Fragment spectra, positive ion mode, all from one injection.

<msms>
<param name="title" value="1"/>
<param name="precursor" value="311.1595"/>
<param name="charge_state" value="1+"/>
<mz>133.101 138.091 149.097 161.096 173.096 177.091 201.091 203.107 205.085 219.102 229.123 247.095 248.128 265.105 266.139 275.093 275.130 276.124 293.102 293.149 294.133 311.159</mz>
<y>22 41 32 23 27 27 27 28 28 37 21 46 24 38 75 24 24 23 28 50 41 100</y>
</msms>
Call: Fragments with one fitting formula: 149.097 C10H13O+, 133.101 C10H13+. Formula: undetermined. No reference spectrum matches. tR 234 s.

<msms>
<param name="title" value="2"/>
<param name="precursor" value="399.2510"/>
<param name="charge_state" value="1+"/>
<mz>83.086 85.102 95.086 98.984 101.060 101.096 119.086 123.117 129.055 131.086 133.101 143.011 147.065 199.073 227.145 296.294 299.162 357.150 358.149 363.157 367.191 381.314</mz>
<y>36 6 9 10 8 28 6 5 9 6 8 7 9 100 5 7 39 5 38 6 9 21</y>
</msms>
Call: Fragments with one fitting formula: 133.101 C10H13+, 131.086 C10H11+, 123.117 C9H15+, 119.086 C9H11+, 101.096 C6H13O+, 101.060 C5H9O2+, 95.086 C7H11+, 85.102 C6H13+, 83.086 C6H11+. Formula: undetermined. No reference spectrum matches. tR 630 s.

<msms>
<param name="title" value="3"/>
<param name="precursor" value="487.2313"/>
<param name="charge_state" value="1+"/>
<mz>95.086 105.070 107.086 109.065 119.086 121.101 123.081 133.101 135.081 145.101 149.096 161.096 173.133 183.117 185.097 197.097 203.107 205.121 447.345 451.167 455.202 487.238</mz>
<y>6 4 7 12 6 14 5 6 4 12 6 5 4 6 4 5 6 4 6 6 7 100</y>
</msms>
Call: Fragments with one fitting formula: 173.133 C13H17+, 145.101 C11H13+, 133.101 C10H13+, 123.081 C8H11O+, 121.101 C9H13+, 119.086 C9H11+, 107.086 C8H11+, 105.070 C8H9+, 95.086 C7H11+. Formula: undetermined. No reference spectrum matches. tR 586 s.

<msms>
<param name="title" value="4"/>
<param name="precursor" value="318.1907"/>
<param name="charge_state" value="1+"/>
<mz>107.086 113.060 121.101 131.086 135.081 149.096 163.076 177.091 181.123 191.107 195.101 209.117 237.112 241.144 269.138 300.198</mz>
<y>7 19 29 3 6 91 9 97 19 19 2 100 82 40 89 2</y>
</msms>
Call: Fragments with one fitting formula: 149.096 C10H13O+, 121.101 C9H13+, 107.086 C8H11+. Formula: undetermined. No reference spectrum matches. tR 566 s.

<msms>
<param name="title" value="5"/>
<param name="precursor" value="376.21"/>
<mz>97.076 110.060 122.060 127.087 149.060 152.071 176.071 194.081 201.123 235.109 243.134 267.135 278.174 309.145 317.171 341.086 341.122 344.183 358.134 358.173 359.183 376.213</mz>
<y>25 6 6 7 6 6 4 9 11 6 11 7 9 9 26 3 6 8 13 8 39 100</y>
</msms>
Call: Fragments with one fitting formula: 127.087 C6H11N2O+, 97.076 C5H9N2+. Formula: undetermined. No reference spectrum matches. tR 165 s.

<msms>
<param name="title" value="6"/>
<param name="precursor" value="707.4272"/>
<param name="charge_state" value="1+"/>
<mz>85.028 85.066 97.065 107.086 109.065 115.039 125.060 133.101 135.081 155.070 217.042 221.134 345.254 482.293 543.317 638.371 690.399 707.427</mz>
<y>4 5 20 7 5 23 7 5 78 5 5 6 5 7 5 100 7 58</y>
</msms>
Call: Fragments with one fitting formula: 125.060 C7H9O2+, 115.039 C5H7O3+, 107.086 C8H11+, 97.065 C6H9O+. Formula: undetermined. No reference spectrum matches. tR 513 s.

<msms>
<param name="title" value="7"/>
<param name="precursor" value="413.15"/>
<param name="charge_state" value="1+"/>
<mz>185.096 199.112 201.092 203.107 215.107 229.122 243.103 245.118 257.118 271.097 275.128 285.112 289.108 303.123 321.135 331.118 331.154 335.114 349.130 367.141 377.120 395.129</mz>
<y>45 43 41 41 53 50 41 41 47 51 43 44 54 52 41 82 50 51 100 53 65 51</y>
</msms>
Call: Probably not a sample metabolite as such: calcium adduct ion, CaC13H31N3O7S+. tR 271 s.

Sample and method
Source given for the study: environmental samples
MS platform: Q Exactive
Study design: Non-targeted LC-MS/MS of solid-phase extracted (PPL) dissolved organic matter from marine community metabolomes of the California Current Ecosystem. The runs are field samples along a cruise, with blanks and QC runs; no experimental contrast is designed.
Preparation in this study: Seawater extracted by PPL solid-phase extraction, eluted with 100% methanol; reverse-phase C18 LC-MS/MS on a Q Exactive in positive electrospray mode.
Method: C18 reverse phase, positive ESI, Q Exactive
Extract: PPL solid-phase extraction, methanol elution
Latitude and longitude as deposited: 34.85 N, 121.48 W
Material: seawater dissolved organic matter
Data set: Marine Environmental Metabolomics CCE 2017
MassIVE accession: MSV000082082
